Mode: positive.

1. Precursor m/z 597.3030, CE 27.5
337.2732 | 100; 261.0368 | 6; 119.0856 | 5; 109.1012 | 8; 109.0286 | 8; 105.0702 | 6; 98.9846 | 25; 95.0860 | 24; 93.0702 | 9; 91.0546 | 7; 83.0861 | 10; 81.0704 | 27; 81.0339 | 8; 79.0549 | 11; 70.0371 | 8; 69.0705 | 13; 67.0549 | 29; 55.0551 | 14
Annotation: A weak lead: LPI 18:2, C27H49O12P, [M+H]+. Estimated probability 0.59.
Fragment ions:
m/z 337.2732 C21H37O3+
m/z 261.0368 C6H14O9P+
m/z 119.0856 C9H11+
m/z 109.1012 C8H13+
m/z 109.0286 C6H5O2+
m/z 105.0702 C8H9+
m/z 98.9846 H4O4P+
m/z 95.0860 C7H11+
m/z 93.0702 C7H9+
m/z 91.0546 C7H7+
m/z 83.0861 C6H11+
m/z 81.0704 C6H9+
m/z 81.0339 C5H5O+
m/z 79.0549 C6H7+
m/z 69.0705 C5H9+
m/z 67.0549 C5H7+
m/z 55.0551 C4H7+

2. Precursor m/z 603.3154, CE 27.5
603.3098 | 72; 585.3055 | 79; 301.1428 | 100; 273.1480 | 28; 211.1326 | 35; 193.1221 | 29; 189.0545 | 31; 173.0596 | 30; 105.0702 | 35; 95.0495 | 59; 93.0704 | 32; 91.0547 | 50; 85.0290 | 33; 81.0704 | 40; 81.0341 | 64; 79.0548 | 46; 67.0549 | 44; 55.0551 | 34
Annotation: Precursor loses H2O to 585.3055. Candidate ion formulas, none certain: C33H47O10+ (90% of fragment height). If right, neutral C33H46O10, [M+H]+. Assuming C33H47O10+: fragments: 585.3055 C33H45O9+, 301.1428 C18H21O4+, 273.1480 C17H21O3+, 211.1326 C12H19O3+, 193.1221 C12H17O2+, 189.0545 C11H9O3+, 173.0596 C11H9O2+, 105.0702 C8H9+, 95.0495 C6H7O+, 93.0704 C7H9+, 91.0547 C7H7+, 85.0290 C4H5O2+, 81.0704 C6H9+, 81.0341 C5H5O+, 79.0548 C6H7+, 67.0549 C5H7+, 55.0551 C4H7+. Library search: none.

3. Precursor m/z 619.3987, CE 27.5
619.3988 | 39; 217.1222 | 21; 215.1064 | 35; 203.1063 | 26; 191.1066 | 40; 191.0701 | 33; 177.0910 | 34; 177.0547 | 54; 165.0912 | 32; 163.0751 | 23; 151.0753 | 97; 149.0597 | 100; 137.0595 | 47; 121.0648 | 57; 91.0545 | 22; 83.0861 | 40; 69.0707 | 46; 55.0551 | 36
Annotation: Tentative composition C39H55O6+. Estimated probability 0.82.
Fragment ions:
m/z 619.3988 C39H55O6+ precursor
m/z 217.1222 C14H17O2+
m/z 215.1064 C14H15O2+
m/z 203.1063 C13H15O2+
m/z 191.1066 C12H15O2+
m/z 191.0701 C11H11O3+
m/z 177.0910 C11H13O2+
m/z 177.0547 C10H9O3+
m/z 165.0912 C10H13O2+
m/z 163.0751 C10H11O2+
m/z 151.0753 C9H11O2+
m/z 149.0597 C9H9O2+
m/z 137.0595 C8H9O2+
m/z 121.0648 C8H9O+
m/z 91.0545 C7H7+
m/z 83.0861 C6H11+
m/z 69.0707 C5H9+
m/z 55.0551 C4H7+

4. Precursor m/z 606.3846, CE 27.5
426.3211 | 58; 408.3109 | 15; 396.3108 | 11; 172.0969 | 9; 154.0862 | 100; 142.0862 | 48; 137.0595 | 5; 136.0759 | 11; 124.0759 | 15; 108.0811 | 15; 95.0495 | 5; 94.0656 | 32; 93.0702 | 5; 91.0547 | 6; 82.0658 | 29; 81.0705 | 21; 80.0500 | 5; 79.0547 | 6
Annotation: A weak lead: HexCer 24:2;O5, C30H55NO11, [M+H]+. Estimated probability 0.52.
Fragment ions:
m/z 426.3211 C24H44NO5+
m/z 408.3109 C24H42NO4+
m/z 396.3108 C23H42NO4+
m/z 172.0969 C8H14NO3+
m/z 154.0862 C8H12NO2+
m/z 142.0862 C7H12NO2+
m/z 137.0595 C8H9O2+
m/z 136.0759 C8H10NO+
m/z 124.0759 C7H10NO+
m/z 108.0811 C7H10N+
m/z 95.0495 C6H7O+
m/z 94.0656 C6H8N+
m/z 93.0702 C7H9+
m/z 91.0547 C7H7+
m/z 82.0658 C5H8N+
m/z 81.0705 C6H9+
m/z 80.0500 C5H6N+
m/z 79.0547 C6H7+

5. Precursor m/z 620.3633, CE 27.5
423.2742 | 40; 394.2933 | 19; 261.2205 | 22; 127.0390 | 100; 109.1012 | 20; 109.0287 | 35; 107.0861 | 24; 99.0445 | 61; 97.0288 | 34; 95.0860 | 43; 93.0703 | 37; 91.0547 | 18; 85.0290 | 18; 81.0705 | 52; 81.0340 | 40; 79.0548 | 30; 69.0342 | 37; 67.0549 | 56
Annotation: Tentatively CCC=CCC=CCC=CCCCCCCCC(=O)OCC1OC(CO)(OC2OC(CO)C(O)C(O)C2O)C(O)C1O or a related isomer (C30H50O12, [M+NH4]+). Estimated probability 0.51.
Possible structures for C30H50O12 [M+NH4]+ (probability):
CCC=CCC=CCC=CCCCCCCCC(=O)OCC1OC(CO)(OC2OC(CO)C(O)C(O)C2O)C(O)C1O 0.08
CCC=CCC=CCC=CCCCCCCCC(=O)OCC1OC(OC2(CO)OC(CO)C(O)C2O)C(O)C(O)C1O 0.07
CCC=CCC=CCC=CCCCCCCCC(=O)OCC1(OC2OC(CO)C(O)C(O)C2O)OC(CO)C(O)C1O 0.07
other 0.78
Fragment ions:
m/z 423.2742 C24H39O6+
m/z 127.0390 C6H7O3+
m/z 109.1012 C8H13+
m/z 109.0287 C6H5O2+
m/z 107.0861 C8H11+
m/z 99.0445 C5H7O2+
m/z 97.0288 C5H5O2+
m/z 95.0860 C7H11+
m/z 93.0703 C7H9+
m/z 91.0547 C7H7+
m/z 85.0290 C4H5O2+
m/z 81.0705 C6H9+
m/z 81.0340 C5H5O+
m/z 79.0548 C6H7+
m/z 69.0342 C4H5O+
m/z 67.0549 C5H7+

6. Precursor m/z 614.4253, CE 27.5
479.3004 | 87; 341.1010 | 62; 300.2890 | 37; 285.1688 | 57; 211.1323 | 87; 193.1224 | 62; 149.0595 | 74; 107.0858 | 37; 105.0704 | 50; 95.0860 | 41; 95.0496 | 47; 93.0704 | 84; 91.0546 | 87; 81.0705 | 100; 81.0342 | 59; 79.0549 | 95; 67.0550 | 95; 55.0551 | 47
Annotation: Tentative composition C33H60NO9+. Estimated probability 0.81.
Fragment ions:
m/z 300.2890 C18H38NO2+
m/z 211.1323 C12H19O3+
m/z 193.1224 C12H17O2+
m/z 149.0595 C9H9O2+
m/z 107.0858 C8H11+
m/z 105.0704 C8H9+
m/z 95.0860 C7H11+
m/z 95.0496 C6H7O+
m/z 93.0704 C7H9+
m/z 91.0546 C7H7+
m/z 81.0705 C6H9+
m/z 81.0342 C5H5O+
m/z 79.0549 C6H7+
m/z 67.0550 C5H7+
m/z 55.0551 C4H7+

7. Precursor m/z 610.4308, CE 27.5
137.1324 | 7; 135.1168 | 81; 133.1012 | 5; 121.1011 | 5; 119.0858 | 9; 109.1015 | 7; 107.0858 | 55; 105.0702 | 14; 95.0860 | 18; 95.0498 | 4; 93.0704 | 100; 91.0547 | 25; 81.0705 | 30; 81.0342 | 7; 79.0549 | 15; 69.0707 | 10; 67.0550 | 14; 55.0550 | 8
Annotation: Likely formula C34H56O8 ([M+NH4]+, ion C34H60NO8+). Estimated probability 0.87.
Fragment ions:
m/z 137.1324 C10H17+
m/z 135.1168 C10H15+
m/z 133.1012 C10H13+
m/z 121.1011 C9H13+
m/z 119.0858 C9H11+
m/z 109.1015 C8H13+
m/z 107.0858 C8H11+
m/z 105.0702 C8H9+
m/z 95.0860 C7H11+
m/z 95.0498 C6H7O+
m/z 93.0704 C7H9+
m/z 91.0547 C7H7+
m/z 81.0705 C6H9+
m/z 81.0342 C5H5O+
m/z 79.0549 C6H7+
m/z 69.0707 C5H9+
m/z 67.0550 C5H7+
m/z 55.0550 C4H7+

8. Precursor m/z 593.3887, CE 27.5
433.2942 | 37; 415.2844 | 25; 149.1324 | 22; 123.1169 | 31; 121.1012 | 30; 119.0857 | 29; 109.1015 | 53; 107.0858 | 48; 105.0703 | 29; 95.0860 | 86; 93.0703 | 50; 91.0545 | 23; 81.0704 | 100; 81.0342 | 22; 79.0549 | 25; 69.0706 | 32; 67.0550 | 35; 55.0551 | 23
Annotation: Small ions: 149.1324 C11H17+, 123.1169 C9H15+, 121.1012 C9H13+, 119.0857 C9H11+, 109.1015 C8H13+, 107.0858 C8H11+, 105.0703 C8H9+, 95.0860 C7H11+, 93.0703 C7H9+, 91.0545 C7H7+, 81.0704 C6H9+. Possible markers: 91.0545 (benzyl or tropylium). No confident formula. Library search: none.

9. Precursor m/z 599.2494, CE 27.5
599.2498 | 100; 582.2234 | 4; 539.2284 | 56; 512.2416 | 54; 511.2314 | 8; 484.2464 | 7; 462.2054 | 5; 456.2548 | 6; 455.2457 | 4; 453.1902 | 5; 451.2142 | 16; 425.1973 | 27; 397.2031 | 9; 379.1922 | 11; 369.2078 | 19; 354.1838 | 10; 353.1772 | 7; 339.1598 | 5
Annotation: Precursor loses C2H4O2 to 539.2284. Candidate ion formulas, none certain: C33H35N4O7+ (100% of fragment height). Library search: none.

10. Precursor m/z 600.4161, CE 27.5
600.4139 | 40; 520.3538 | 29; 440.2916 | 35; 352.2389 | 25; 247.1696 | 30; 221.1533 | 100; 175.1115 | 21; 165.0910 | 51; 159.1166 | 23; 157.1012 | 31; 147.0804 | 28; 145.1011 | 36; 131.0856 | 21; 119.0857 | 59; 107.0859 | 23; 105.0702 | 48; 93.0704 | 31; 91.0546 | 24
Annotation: Small ions: 159.1166 C12H15+, 157.1012 C12H13+, 145.1011 C11H13+, 131.0856 C10H11+, 119.0857 C9H11+, 107.0859 C8H11+, 105.0702 C8H9+, 93.0704 C7H9+, 91.0546 C7H7+. Possible markers: 91.0546 (benzyl or tropylium). No confident formula. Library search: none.

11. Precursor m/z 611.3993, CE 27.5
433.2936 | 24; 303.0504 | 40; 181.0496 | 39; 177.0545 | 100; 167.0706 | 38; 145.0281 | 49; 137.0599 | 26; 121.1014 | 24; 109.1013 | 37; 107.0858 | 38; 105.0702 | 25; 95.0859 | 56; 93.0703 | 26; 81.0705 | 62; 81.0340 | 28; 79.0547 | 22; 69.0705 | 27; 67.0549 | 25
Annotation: Small ions: 167.0706 C9H11O3+, 137.0599 C8H9O2+, 121.1014 C9H13+, 109.1013 C8H13+, 107.0858 C8H11+, 105.0702 C8H9+, 95.0859 C7H11+, 93.0703 C7H9+, 81.0705 C6H9+, 81.0340 C5H5O+, 79.0547 C6H7+. No confident formula. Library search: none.

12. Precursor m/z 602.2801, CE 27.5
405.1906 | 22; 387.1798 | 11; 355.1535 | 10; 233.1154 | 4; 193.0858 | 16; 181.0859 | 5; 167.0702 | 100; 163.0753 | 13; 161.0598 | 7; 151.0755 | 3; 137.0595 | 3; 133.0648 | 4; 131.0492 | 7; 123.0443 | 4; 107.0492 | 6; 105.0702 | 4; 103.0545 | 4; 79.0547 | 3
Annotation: Tentatively COc1cc(CC(CO)C(COC2OC(CO)C(O)C(O)C2O)Cc2cc(OC)c(O)c(OC)c2)cc(OC)c1O or a related isomer (C28H40O13, [M+NH4]+). Estimated probability 0.51.
Possible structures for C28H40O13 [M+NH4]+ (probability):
COc1cc(CC(CO)C(COC2OC(CO)C(O)C(O)C2O)Cc2cc(OC)c(O)c(OC)c2)cc(OC)c1O 0.23
COCC(Cc1cc(OC)c(O)c(OC)c1)C(COC1OC(CO)C(O)C(O)C1O)Cc1cc(O)c(O)c(OC)c1 0.04
COc1cc(CC(CO)C(CO)Cc2cc(OC)c(OC3OC(CO)C(O)C(O)C3O)c(OC)c2)cc(OC)c1O 0.03
other 0.70
Fragment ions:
m/z 405.1906 C22H29O7+
m/z 193.0858 C11H13O3+
m/z 181.0859 C10H13O3+
m/z 167.0702 C9H11O3+
m/z 163.0753 C10H11O2+
m/z 161.0598 C10H9O2+
m/z 133.0648 C9H9O+
m/z 131.0492 C9H7O+
m/z 123.0443 C7H7O2+
m/z 107.0492 C7H7O+
m/z 105.0702 C8H9+

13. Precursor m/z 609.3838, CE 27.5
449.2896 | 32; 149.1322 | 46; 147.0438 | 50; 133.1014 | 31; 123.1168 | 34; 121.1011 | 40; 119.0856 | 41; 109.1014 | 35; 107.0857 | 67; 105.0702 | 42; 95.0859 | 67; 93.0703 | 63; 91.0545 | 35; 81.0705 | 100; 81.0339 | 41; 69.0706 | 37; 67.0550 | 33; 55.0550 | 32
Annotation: Tentative composition C30H57O12+. Estimated probability 0.59.
Fragment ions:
m/z 149.1322 C11H17+
m/z 147.0438 C9H7O2+
m/z 133.1014 C10H13+
m/z 123.1168 C9H15+
m/z 121.1011 C9H13+
m/z 119.0856 C9H11+
m/z 109.1014 C8H13+
m/z 107.0857 C8H11+
m/z 105.0702 C8H9+
m/z 95.0859 C7H11+
m/z 93.0703 C7H9+
m/z 91.0545 C7H7+
m/z 81.0705 C6H9+
m/z 81.0339 C5H5O+
m/z 69.0706 C5H9+
m/z 67.0550 C5H7+
m/z 55.0550 C4H7+

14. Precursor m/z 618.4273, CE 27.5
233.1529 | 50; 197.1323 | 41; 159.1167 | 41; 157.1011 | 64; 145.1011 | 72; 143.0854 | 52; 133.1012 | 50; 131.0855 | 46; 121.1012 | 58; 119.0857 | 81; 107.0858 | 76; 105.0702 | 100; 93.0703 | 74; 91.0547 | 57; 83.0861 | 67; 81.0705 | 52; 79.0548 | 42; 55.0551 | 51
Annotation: Small ions: 159.1167 C12H15+, 157.1011 C12H13+, 145.1011 C11H13+, 143.0854 C11H11+, 133.1012 C10H13+, 131.0855 C10H11+, 121.1012 C9H13+, 119.0857 C9H11+, 107.0858 C8H11+, 105.0702 C8H9+, 93.0703 C7H9+, 91.0547 C7H7+, 83.0861 C6H11+, 79.0548 C6H7+. Possible markers: 91.0547 (benzyl or tropylium). No confident formula. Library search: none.

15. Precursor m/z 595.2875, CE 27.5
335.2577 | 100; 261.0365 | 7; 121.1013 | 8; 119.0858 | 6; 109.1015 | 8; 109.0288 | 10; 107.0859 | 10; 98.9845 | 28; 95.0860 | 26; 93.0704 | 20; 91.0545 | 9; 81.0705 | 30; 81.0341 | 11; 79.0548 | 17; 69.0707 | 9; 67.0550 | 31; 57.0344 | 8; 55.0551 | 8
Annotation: A weak lead: LPI 18:3, C27H47O12P, [M+H]+. Estimated probability 0.64.
Fragment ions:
m/z 335.2577 C21H35O3+
m/z 261.0365 C6H14O9P+
m/z 121.1013 C9H13+
m/z 119.0858 C9H11+
m/z 109.1015 C8H13+
m/z 109.0288 C6H5O2+
m/z 107.0859 C8H11+
m/z 98.9845 H4O4P+
m/z 95.0860 C7H11+
m/z 93.0704 C7H9+
m/z 91.0545 C7H7+
m/z 81.0705 C6H9+
m/z 81.0341 C5H5O+
m/z 79.0548 C6H7+
m/z 69.0707 C5H9+
m/z 67.0550 C5H7+
m/z 57.0344 C3H5O+
m/z 55.0551 C4H7+

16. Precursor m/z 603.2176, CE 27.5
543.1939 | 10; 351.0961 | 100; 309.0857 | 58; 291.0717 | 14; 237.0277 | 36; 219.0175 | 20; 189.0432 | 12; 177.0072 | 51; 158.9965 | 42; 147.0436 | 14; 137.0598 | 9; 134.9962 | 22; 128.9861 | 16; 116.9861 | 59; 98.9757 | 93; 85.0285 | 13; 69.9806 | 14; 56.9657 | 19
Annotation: Small ions: 85.0285 C4H5O2+. No confident formula. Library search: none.

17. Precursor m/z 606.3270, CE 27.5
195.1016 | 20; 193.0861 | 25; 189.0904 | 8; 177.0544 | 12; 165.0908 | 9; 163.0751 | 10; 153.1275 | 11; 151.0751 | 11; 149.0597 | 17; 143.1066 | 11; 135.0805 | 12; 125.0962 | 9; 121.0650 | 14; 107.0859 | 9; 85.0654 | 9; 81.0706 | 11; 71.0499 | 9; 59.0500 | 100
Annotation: Likely formula C32H44O10 ([M+NH4]+, ion C32H48NO10+). Estimated probability 0.76.
Fragment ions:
m/z 195.1016 C11H15O3+
m/z 193.0861 C11H13O3+
m/z 189.0904 C12H13O2+
m/z 177.0544 C10H9O3+
m/z 165.0908 C10H13O2+
m/z 163.0751 C10H11O2+
m/z 153.1275 C10H17O+
m/z 151.0751 C9H11O2+
m/z 149.0597 C9H9O2+
m/z 143.1066 C8H15O2+
m/z 135.0805 C9H11O+
m/z 125.0962 C8H13O+
m/z 121.0650 C8H9O+
m/z 107.0859 C8H11+
m/z 85.0654 C5H9O+
m/z 81.0706 C6H9+
m/z 71.0499 C4H7O+
m/z 59.0500 C3H7O+

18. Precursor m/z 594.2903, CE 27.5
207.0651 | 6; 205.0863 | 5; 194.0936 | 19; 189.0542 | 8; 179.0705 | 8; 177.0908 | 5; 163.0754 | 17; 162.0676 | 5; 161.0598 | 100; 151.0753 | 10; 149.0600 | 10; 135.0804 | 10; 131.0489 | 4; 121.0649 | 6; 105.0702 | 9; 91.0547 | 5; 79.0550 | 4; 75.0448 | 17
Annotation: Tentative composition C30H44NO11+. Estimated probability 0.82.
Fragment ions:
m/z 207.0651 C11H11O4+
m/z 205.0863 C12H13O3+
m/z 194.0936 C11H14O3+•
m/z 189.0542 C11H9O3+
m/z 179.0705 C10H11O3+
m/z 177.0908 C11H13O2+
m/z 163.0754 C10H11O2+
m/z 161.0598 C10H9O2+
m/z 151.0753 C9H11O2+
m/z 149.0600 C9H9O2+
m/z 135.0804 C9H11O+
m/z 131.0489 C9H7O+
m/z 121.0649 C8H9O+
m/z 105.0702 C8H9+
m/z 91.0547 C7H7+
m/z 79.0550 C6H7+
m/z 75.0448 C3H7O2+

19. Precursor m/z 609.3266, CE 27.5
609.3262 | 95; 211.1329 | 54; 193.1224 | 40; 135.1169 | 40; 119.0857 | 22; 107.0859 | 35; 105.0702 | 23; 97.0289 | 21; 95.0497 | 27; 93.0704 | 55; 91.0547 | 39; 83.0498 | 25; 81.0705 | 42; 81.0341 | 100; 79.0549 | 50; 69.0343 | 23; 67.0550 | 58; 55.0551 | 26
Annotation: Tentative composition C32H49O11+. Estimated probability 0.81.
Fragment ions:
m/z 609.3262 C32H49O11+ precursor
m/z 211.1329 C12H19O3+
m/z 193.1224 C12H17O2+
m/z 135.1169 C10H15+
m/z 119.0857 C9H11+
m/z 107.0859 C8H11+
m/z 105.0702 C8H9+
m/z 97.0289 C5H5O2+
m/z 95.0497 C6H7O+
m/z 93.0704 C7H9+
m/z 91.0547 C7H7+
m/z 83.0498 C5H7O+
m/z 81.0705 C6H9+
m/z 81.0341 C5H5O+
m/z 79.0549 C6H7+
m/z 69.0343 C4H5O+
m/z 67.0550 C5H7+
m/z 55.0551 C4H7+

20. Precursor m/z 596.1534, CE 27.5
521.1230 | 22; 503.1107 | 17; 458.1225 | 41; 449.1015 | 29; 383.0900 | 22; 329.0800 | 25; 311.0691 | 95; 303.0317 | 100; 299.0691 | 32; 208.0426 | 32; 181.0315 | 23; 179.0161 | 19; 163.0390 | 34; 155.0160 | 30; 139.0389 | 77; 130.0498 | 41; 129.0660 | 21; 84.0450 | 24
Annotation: Precursor loses C2H5NO2 to 521.1230. Small ions: 139.0389 C7H7O3+, 130.0498 C5H8NO3+, 129.0660 C5H9N2O2+, 84.0450 C4H6NO+. Possible markers: 84.0450 (glutamate or glutamine fragment). Candidate ion formulas, none certain: C25H30N3O12S+ (100% of fragment height). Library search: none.

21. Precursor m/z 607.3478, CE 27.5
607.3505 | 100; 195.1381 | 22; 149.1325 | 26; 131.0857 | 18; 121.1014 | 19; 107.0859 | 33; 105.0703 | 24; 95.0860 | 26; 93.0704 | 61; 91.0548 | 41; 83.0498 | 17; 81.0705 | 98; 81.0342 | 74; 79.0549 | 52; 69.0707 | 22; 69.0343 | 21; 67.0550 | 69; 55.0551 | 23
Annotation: Tentative composition C33H51O10+. Estimated probability 0.78.
Fragment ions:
m/z 607.3505 C33H51O10+ precursor
m/z 195.1381 C12H19O2+
m/z 149.1325 C11H17+
m/z 131.0857 C10H11+
m/z 121.1014 C9H13+
m/z 107.0859 C8H11+
m/z 105.0703 C8H9+
m/z 95.0860 C7H11+
m/z 93.0704 C7H9+
m/z 91.0548 C7H7+
m/z 83.0498 C5H7O+
m/z 81.0705 C6H9+
m/z 81.0342 C5H5O+
m/z 79.0549 C6H7+
m/z 69.0707 C5H9+
m/z 69.0343 C4H5O+
m/z 67.0550 C5H7+
m/z 55.0551 C4H7+

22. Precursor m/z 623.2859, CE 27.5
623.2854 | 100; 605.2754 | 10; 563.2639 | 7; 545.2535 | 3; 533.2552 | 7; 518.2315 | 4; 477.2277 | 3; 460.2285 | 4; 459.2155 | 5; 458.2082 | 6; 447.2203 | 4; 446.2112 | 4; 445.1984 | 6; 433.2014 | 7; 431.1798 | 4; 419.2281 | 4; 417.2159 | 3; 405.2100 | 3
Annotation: Tentative composition C36H39N4O6+. Estimated probability 0.63.
Fragment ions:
m/z 623.2854 C36H39N4O6+ precursor
m/z 605.2754 C36H37N4O5+ loss of H2O
m/z 563.2639 C34H35N4O4+ loss of C2H4O2
m/z 545.2535 C34H33N4O3+ loss of C2H6O3
m/z 533.2552 C33H33N4O3+ loss of C3H6O3
m/z 460.2285 C32H30NO2+
m/z 458.2082 C27H28N3O4+
m/z 447.2203 C31H29NO2+•
m/z 446.2112 C31H28NO2+
m/z 445.1984 C26H27N3O4+•
m/z 431.1798 C34H23+
m/z 419.2281 C21H31N4O5+
m/z 417.2159 C23H31NO6+•
m/z 405.2100 C29H27NO+•

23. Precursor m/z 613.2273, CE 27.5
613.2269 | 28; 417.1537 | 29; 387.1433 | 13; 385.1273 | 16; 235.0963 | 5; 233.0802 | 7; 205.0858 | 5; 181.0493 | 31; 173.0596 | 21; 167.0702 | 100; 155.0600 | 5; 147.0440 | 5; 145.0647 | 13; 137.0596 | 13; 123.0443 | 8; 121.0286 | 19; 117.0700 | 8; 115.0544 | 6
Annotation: Tentative composition C32H37O12+. Estimated probability 0.82.
Fragment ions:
m/z 613.2269 C32H37O12+ precursor
m/z 417.1537 C22H25O8+
m/z 387.1433 C21H23O7+
m/z 385.1273 C21H21O7+
m/z 235.0963 C13H15O4+
m/z 233.0802 C13H13O4+
m/z 205.0858 C12H13O3+
m/z 181.0493 C9H9O4+
m/z 173.0596 C11H9O2+
m/z 167.0702 C9H11O3+
m/z 147.0440 C9H7O2+
m/z 145.0647 C10H9O+
m/z 137.0596 C8H9O2+
m/z 123.0443 C7H7O2+
m/z 121.0286 C7H5O2+
m/z 117.0700 C9H9+
m/z 115.0544 C9H7+

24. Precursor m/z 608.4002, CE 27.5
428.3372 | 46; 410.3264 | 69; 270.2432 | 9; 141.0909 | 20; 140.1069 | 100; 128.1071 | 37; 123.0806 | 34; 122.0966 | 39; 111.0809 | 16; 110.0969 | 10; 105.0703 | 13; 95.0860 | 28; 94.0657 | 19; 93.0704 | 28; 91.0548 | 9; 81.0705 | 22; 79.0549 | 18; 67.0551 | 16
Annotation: Precursor loses C6H12O6 to 428.3372. Candidate ion formulas, none certain: C30H58NO11+ (84% of fragment height). Assuming C30H58NO11+: fragments: 428.3372 C24H46NO5+, 410.3264 C24H44NO4+, 270.2432 C16H32NO2+, 141.0909 C8H13O2+, 123.0806 C8H11O+, 111.0809 C7H11O+, 105.0703 C8H9+, 95.0860 C7H11+, 93.0704 C7H9+, 91.0548 C7H7+, 81.0705 C6H9+, 79.0549 C6H7+, 67.0551 C5H7+. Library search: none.

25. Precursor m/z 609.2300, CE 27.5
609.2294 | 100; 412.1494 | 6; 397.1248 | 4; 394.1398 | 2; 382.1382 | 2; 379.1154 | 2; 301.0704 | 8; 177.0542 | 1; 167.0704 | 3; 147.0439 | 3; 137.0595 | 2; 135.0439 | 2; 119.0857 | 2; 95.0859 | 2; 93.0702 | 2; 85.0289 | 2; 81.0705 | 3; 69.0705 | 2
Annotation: Tentative composition C31H38NaO11+. Estimated probability 0.59.
Fragment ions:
m/z 609.2294 C31H38NaO11+ precursor
m/z 412.1494 C21H25NaO7+•
m/z 397.1248 C20H22NaO7+
m/z 394.1398 C21H23NaO6+•
m/z 382.1382 C20H23NaO6+•
m/z 379.1154 C20H20NaO6+
m/z 301.0704 C16H13O6+
m/z 177.0542 C10H9O3+
m/z 167.0704 C9H11O3+
m/z 147.0439 C9H7O2+
m/z 137.0595 C8H9O2+
m/z 135.0439 C8H7O2+
m/z 119.0857 C9H11+
m/z 95.0859 C7H11+
m/z 93.0702 C7H9+
m/z 85.0289 C4H5O2+
m/z 81.0705 C6H9+
m/z 69.0705 C5H9+

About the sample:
Organism listed for the study: Cinnamomum camphora
Mass spectrometer: Q Exactive
Data set: Reference metabolome of Cinnamomum camphora, several tissues, redundant spectra removed
